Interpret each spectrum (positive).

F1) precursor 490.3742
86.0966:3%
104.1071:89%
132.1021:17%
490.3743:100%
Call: [M+H]+ of C26H51NO7; probably LDGCC 16:0, CCCCCCCCCCCCCCCC(=O)OCC(O)COC(OCC[N+](C)(C)C)C(=O)[O-] or a near isomer. (p = 0.81). tR 10.0 min.
Assigned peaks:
- 104.1071: C5H14NO+
- 132.1021: C6H14NO2+
- 490.3743: C26H52NO7+ (precursor)
Structure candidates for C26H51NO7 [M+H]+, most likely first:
- LDGCC 16:0, CCCCCCCCCCCCCCCC(=O)OCC(O)COC(OCC[N+](C)(C)C)C(=O)[O-]: 0.81
- other: 0.19

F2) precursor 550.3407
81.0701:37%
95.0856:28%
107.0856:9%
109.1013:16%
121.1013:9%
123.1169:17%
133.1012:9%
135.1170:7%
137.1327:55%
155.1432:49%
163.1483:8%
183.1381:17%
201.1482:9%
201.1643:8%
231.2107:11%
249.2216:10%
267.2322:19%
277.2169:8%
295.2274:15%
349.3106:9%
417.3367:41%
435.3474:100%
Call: Likely formula C27H48O8S ([M+NH4]+, ion C27H52NO8S+). (p = 0.89). tR 10.0 min.
Assigned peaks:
- 81.0701: C6H9+
- 95.0856: C7H11+
- 107.0856: C8H11+
- 109.1013: C8H13+
- 121.1013: C9H13+
- 123.1169: C9H15+
- 133.1012: C10H13+
- 135.1170: C10H15+
- 137.1327: C10H17+
- 155.1432: C10H19O+
- 163.1483: C12H19+
- 183.1381: C11H19O2+
- 201.1482: C11H21O3+
- 201.1643: C15H21+
- 231.2107: C17H27+
- 249.2216: C17H29O+
- 267.2322: C17H31O2+
- 277.2169: C18H29O2+
- 295.2274: C18H31O3+
- 349.3106: C23H41O2+

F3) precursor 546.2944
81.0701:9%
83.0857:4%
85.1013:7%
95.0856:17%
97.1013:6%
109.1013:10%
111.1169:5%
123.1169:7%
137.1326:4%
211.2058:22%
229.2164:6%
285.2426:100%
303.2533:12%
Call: A weak lead: SQMG 14:0, C23H44O11S, [M+NH4]+. (p = 0.67). tR 10.0 min.
Assigned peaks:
- 81.0701: C6H9+
- 85.1013: C6H13+
- 95.0856: C7H11+
- 97.1013: C7H13+
- 109.1013: C8H13+
- 111.1169: C8H15+
- 123.1169: C9H15+
- 137.1326: C10H17+
- 211.2058: C14H27O+
- 229.2164: C14H29O2+
- 285.2426: C17H33O3+
- 303.2533: C17H35O4+

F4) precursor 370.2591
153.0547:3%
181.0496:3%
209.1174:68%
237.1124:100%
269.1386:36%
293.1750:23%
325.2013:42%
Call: Ion formula probably C20H36NO5+. (p = 0.58). tR 10.0 min.
Assigned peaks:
- 209.1174: C12H17O3+
- 269.1386: C14H21O5+
- 293.1750: C17H25O4+ (loss of C3H11NO)
- 325.2013: C18H29O5+ (loss of C2H7N)

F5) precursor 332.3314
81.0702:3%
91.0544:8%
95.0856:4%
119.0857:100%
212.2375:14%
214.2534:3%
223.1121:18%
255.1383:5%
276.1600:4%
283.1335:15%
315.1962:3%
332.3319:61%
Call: Tentatively dodecyl-[(4-ethylphenyl)methyl]-dimethylazanium, CCCCCCCCCCCC[N+](C)(C)Cc1ccc(CC)cc1 or a related isomer (C23H42N, [M]+). Likely class: Benzene and substituted derivatives. (p = 0.66). tR 10.0 min.
Assigned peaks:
- 91.0544: C7H7+
- 119.0857: C9H11+
- 212.2375: C14H30N+
- 332.3319: C23H42N+ (precursor)
Structure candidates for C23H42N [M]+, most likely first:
- dodecyl-[(4-ethylphenyl)methyl]-dimethylazanium, CCCCCCCCCCCC[N+](C)(C)Cc1ccc(CC)cc1: 0.66
- other: 0.34

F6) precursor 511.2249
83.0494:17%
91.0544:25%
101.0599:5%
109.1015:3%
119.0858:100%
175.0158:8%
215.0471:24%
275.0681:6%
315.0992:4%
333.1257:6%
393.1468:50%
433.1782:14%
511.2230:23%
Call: Ion formula probably C29H36O6P+. (p = 0.78). tR 10.0 min.
Assigned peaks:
- 83.0494: C5H7O+
- 91.0544: C7H7+
- 101.0599: C5H9O2+
- 119.0858: C9H11+
- 175.0158: C6H8O4P+
- 215.0471: C9H12O4P+
- 275.0681: C11H16O6P+
- 315.0992: C14H20O6P+
- 333.1257: C18H22O4P+
- 393.1468: C20H26O6P+
- 433.1782: C23H30O6P+ (loss of C6H6)
- 511.2230: C29H36O6P+ (precursor)
Structure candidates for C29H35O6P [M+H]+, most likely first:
- CC(C)(c1ccccc1)c1ccc(OP2(=O)OCC(CO)(CO)CO2)c(C(C)(C)c2ccccc2)c1 (in silico): 0.10
- other: 0.90

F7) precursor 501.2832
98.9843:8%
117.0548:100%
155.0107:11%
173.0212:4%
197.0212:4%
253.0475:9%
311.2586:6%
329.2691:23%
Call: A weak lead: LPG 16:0;O, C22H45O10P, [M+H]+. (p = 0.63). tR 10.1 min.
Assigned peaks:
- 98.9843: H4O4P+
- 117.0548: C5H9O3+
- 155.0107: C3H8O5P+
- 173.0212: C3H10O6P+
- 197.0212: C5H10O6P+
- 253.0475: C8H14O7P+
- 311.2586: C19H35O3+
- 329.2691: C19H37O4+

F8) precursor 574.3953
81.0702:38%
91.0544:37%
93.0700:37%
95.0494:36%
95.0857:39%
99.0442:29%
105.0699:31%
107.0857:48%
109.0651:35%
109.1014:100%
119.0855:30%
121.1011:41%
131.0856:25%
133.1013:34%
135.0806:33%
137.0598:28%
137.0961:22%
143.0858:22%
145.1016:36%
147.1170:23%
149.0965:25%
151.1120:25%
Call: Ion formula probably C30H56NO9+. (p = 0.56). tR 10.1 min.
Assigned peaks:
- 81.0702: C6H9+
- 91.0544: C7H7+
- 93.0700: C7H9+
- 95.0494: C6H7O+
- 95.0857: C7H11+
- 99.0442: C5H7O2+
- 105.0699: C8H9+
- 107.0857: C8H11+
- 109.0651: C7H9O+
- 109.1014: C8H13+
- 119.0855: C9H11+
- 121.1011: C9H13+
- 131.0856: C10H11+
- 133.1013: C10H13+
- 135.0806: C9H11O+
- 137.0598: C8H9O2+
- 137.0961: C9H13O+
- 143.0858: C11H11+
- 145.1016: C11H13+
- 147.1170: C11H15+
- 149.0965: C10H13O+
- 151.1120: C10H15O+

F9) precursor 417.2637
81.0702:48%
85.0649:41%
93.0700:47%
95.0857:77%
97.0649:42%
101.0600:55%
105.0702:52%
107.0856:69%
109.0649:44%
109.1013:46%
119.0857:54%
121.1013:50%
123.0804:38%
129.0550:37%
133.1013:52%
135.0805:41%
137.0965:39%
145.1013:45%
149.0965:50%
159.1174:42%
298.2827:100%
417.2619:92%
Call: Composition C25H37O5+; not identified further. (p = 1.00). tR 10.1 min.
Assigned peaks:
- 81.0702: C6H9+
- 85.0649: C5H9O+
- 93.0700: C7H9+
- 95.0857: C7H11+
- 97.0649: C6H9O+
- 101.0600: C5H9O2+
- 105.0702: C8H9+
- 107.0856: C8H11+
- 109.0649: C7H9O+
- 109.1013: C8H13+
- 119.0857: C9H11+
- 121.1013: C9H13+
- 123.0804: C8H11O+
- 129.0550: C6H9O3+
- 133.1013: C10H13+
- 135.0805: C9H11O+
- 137.0965: C9H13O+
- 145.1013: C11H13+
- 149.0965: C10H13O+
- 159.1174: C12H15+
- 417.2619: C25H37O5+ (precursor)

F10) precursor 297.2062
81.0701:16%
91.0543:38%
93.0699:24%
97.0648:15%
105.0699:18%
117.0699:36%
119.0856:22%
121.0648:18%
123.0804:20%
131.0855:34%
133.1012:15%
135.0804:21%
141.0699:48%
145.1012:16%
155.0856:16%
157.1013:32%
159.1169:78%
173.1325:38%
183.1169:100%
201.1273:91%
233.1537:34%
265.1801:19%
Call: Likely formula C17H28O4 ([M+H]+, ion C17H29O4+). (p = 0.74). tR 10.1 min.
Assigned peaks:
- 81.0701: C6H9+
- 91.0543: C7H7+
- 93.0699: C7H9+
- 97.0648: C6H9O+
- 105.0699: C8H9+
- 117.0699: C9H9+
- 119.0856: C9H11+
- 121.0648: C8H9O+
- 123.0804: C8H11O+
- 131.0855: C10H11+
- 133.1012: C10H13+
- 135.0804: C9H11O+
- 141.0699: C11H9+
- 145.1012: C11H13+
- 155.0856: C12H11+
- 157.1013: C12H13+
- 159.1169: C12H15+
- 183.1169: C14H15+
- 201.1273: C14H17O+ (loss of C3H12O3)
- 233.1537: C15H21O2+ (loss of C2H8O2)
- 265.1801: C16H25O3+ (loss of CH4O)
Structure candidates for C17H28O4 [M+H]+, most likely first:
- COC(=O)CCCC=CCC=CCC=CCC(OC)OC (in silico): 0.15
- other: 0.85

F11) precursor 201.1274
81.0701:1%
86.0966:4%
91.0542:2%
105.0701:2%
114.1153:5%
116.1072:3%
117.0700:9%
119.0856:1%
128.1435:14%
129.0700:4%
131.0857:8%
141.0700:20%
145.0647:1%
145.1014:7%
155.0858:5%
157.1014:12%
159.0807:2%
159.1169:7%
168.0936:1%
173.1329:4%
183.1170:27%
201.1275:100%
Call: Losses from the precursor: H2O to 183.1170, CO to 173.1329, C2H2O to 159.1169, C2H6O to 155.0858. Low-mass fragments fit 173.1329 C13H17+, 159.1169 C12H15+, 157.1014 C12H13+, 155.0858 C12H11+, 145.1014 C11H13+, 141.0700 C11H9+, 131.0857 C10H11+, 129.0700 C10H9+, 128.1435 C8H18N+, 117.0700 C9H9+, 105.0701 C8H9+, 91.0542 C7H7+. tR 10.1 min.

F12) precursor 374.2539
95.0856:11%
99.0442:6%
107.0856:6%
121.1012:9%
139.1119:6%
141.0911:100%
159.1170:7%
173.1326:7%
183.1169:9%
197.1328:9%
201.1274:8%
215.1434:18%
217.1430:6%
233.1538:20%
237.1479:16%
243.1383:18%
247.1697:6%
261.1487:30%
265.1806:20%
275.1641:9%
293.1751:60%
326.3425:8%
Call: Likely formula C19H32O6 ([M+NH4]+, ion C19H36NO6+). (p = 0.72). tR 10.2 min.
Assigned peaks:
- 95.0856: C7H11+
- 99.0442: C5H7O2+
- 107.0856: C8H11+
- 121.1012: C9H13+
- 139.1119: C9H15O+
- 141.0911: C8H13O2+
- 159.1170: C12H15+
- 173.1326: C13H17+
- 183.1169: C14H15+
- 197.1328: C15H17+
- 201.1274: C14H17O+
- 217.1430: C11H21O4+
- 243.1383: C16H19O2+
- 247.1697: C16H23O2+
- 261.1487: C16H21O3+
- 265.1806: C16H25O3+
- 275.1641: C17H23O3+ (loss of C2H13NO3)
- 293.1751: C17H25O4+ (loss of C2H11NO2)

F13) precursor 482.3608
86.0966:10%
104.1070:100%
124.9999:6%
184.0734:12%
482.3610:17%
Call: Probably LPC O-16:0, C24H52NO6P, as [M+H]+. (p = 0.84). tR 10.2 min.
Assigned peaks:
- 86.0966: C5H12N+
- 104.1070: C5H14NO+
- 124.9999: C2H6O4P+
- 184.0734: C5H15NO4P+
- 482.3610: C24H53NO6P+ (precursor)

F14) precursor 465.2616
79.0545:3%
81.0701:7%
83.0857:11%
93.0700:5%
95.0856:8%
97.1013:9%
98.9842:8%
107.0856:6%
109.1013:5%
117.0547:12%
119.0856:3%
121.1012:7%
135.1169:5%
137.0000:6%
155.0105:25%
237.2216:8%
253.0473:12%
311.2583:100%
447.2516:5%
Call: Ion formula probably C22H42O8P+. (p = 0.81). tR 10.2 min.
Assigned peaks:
- 81.0701: C6H9+
- 83.0857: C6H11+
- 93.0700: C7H9+
- 95.0856: C7H11+
- 97.1013: C7H13+
- 98.9842: H4O4P+
- 107.0856: C8H11+
- 109.1013: C8H13+
- 117.0547: C5H9O3+
- 121.1012: C9H13+
- 135.1169: C10H15+
- 137.0000: C3H6O4P+
- 155.0105: C3H8O5P+
- 237.2216: C16H29O+
- 253.0473: C8H14O7P+
- 311.2583: C19H35O3+
- 447.2516: C22H40O7P+ (loss of H2O)

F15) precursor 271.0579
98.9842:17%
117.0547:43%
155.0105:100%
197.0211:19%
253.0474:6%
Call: Tentative formulas, best first: C8H16O8P+ 0.71; C13H12NaO5+ 0.25. If right, neutral C8H15O8P, [M+H]+. Under C8H16O8P+: fragments: 253.0474 C8H14O7P+, 197.0211 C5H10O6P+, 155.0105 C3H8O5P+, 117.0547 C5H9O3+, 98.9842 H4O4P+. tR 10.2 min.

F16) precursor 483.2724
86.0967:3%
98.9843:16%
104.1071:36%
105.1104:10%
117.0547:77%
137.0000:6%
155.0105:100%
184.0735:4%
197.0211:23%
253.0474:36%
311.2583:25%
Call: Probably LPG 16:1, C22H43O9P, as [M+H]+. (p = 0.77). tR 10.2 min.
Assigned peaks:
- 98.9843: H4O4P+
- 117.0547: C5H9O3+
- 137.0000: C3H6O4P+
- 155.0105: C3H8O5P+
- 197.0211: C5H10O6P+
- 253.0474: C8H14O7P+
- 311.2583: C19H35O3+

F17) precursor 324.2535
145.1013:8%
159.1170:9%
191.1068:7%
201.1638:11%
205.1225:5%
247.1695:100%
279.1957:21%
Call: Likely formula C19H30O3 ([M+NH4]+, ion C19H34NO3+). (p = 0.88). tR 10.2 min.
Assigned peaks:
- 145.1013: C11H13+
- 159.1170: C12H15+
- 247.1695: C16H23O2+ (loss of C3H11NO)
- 279.1957: C17H27O3+ (loss of C2H7N)

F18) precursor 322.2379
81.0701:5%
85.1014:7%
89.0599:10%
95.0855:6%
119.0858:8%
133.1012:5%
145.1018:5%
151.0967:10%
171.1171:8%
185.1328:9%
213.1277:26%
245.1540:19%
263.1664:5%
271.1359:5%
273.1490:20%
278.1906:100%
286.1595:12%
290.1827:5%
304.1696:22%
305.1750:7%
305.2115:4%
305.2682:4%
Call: Likely formula C19H28O3 ([M+NH4]+, ion C19H32NO3+). Some main peaks are unassigned, so the spectrum may be mixed. tR 10.3 min.

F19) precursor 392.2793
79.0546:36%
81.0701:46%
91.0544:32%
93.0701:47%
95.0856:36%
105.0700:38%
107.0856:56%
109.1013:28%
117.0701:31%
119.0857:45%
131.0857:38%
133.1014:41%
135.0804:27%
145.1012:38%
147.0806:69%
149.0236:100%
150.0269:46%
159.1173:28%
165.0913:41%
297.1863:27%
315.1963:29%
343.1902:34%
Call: Likely formula C23H34O4 ([M+NH4]+, ion C23H38NO4+). (p = 0.73). tR 10.3 min.
Assigned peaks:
- 79.0546: C6H7+
- 81.0701: C6H9+
- 91.0544: C7H7+
- 93.0701: C7H9+
- 95.0856: C7H11+
- 105.0700: C8H9+
- 107.0856: C8H11+
- 109.1013: C8H13+
- 117.0701: C9H9+
- 119.0857: C9H11+
- 131.0857: C10H11+
- 133.1014: C10H13+
- 135.0804: C9H11O+
- 145.1012: C11H13+
- 147.0806: C10H11O+
- 149.0236: C8H5O3+
- 159.1173: C12H15+
- 165.0913: C10H13O2+
- 315.1963: C20H27O3+ (loss of C3H11NO)

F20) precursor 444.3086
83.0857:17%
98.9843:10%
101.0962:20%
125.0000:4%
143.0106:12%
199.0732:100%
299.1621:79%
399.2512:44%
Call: Likely formula C20H43O7P ([M+NH4]+, ion C20H47NO7P+). (p = 0.85). tR 10.3 min.
Assigned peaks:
- 83.0857: C6H11+
- 98.9843: H4O4P+
- 101.0962: C6H13O+
- 143.0106: C2H8O5P+
- 199.0732: C6H16O5P+
- 299.1621: C12H28O6P+
- 399.2512: C18H40O7P+ (loss of C2H7N)
Structure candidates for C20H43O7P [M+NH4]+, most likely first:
- CCCCCCOCCOP(=O)(OCCOCCCC)OCCOCCCC (in silico): 0.10
- other: 0.90

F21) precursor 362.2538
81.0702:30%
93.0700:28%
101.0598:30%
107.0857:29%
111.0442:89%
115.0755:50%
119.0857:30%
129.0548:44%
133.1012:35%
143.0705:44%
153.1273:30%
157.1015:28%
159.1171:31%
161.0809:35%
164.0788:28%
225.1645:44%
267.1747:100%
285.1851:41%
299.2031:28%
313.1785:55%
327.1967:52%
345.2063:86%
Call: Likely formula C18H32O6 ([M+NH4]+, ion C18H36NO6+). (p = 0.89). tR 10.3 min.
Assigned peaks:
- 81.0702: C6H9+
- 93.0700: C7H9+
- 101.0598: C5H9O2+
- 107.0857: C8H11+
- 111.0442: C6H7O2+
- 115.0755: C6H11O2+
- 119.0857: C9H11+
- 129.0548: C6H9O3+
- 133.1012: C10H13+
- 143.0705: C7H11O3+
- 153.1273: C10H17O+
- 157.1015: C12H13+
- 159.1171: C12H15+
- 161.0809: C7H13O4+

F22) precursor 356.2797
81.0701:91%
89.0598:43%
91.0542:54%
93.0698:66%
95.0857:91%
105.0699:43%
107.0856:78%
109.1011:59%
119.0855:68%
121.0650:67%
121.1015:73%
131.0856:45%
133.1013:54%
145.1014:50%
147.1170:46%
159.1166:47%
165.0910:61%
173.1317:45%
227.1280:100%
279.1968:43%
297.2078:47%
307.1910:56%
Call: Ion formula probably C20H38NO4+. (p = 0.81). tR 10.4 min.
Assigned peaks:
- 81.0701: C6H9+
- 91.0542: C7H7+
- 93.0698: C7H9+
- 95.0857: C7H11+
- 105.0699: C8H9+
- 107.0856: C8H11+
- 109.1011: C8H13+
- 119.0855: C9H11+
- 121.0650: C8H9O+
- 121.1015: C9H13+
- 131.0856: C10H11+
- 133.1013: C10H13+
- 145.1014: C11H13+
- 147.1170: C11H15+
- 159.1166: C12H15+
- 165.0910: C10H13O2+
- 173.1317: C13H17+
- 227.1280: C12H19O4+

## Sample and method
Source given for the study: Ocean Environmental Samples
Acquired on: Q Exactive
Method: Q Exactive
Title: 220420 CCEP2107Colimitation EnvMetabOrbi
Keywords: Ocean
Accession: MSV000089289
